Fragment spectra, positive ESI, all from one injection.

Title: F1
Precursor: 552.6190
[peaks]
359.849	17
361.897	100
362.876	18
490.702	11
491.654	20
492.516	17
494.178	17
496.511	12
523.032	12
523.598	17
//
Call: Reads as inorganic or metal-containing ion. Estimated probability 0.65. tR 18.6 min.

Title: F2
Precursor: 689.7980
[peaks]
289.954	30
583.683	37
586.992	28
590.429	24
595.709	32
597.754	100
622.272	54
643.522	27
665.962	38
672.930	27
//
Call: Reads as inorganic or metal-containing ion. Estimated probability 0.65. tR 19.0 min.

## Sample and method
Source: Fungi
Mass spectrometer: amaZon X
Preparation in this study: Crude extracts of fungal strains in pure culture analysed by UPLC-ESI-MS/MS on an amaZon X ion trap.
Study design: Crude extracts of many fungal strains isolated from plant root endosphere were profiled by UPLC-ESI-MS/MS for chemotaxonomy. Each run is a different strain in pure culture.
Method: UPLC-ESI-MS/MS, amaZon X
Setting: root endosphere isolate
Material: crude extract of pure fungal culture
Dataset: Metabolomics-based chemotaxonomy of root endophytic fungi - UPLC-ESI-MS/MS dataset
Tags: Endophytes, Fungi
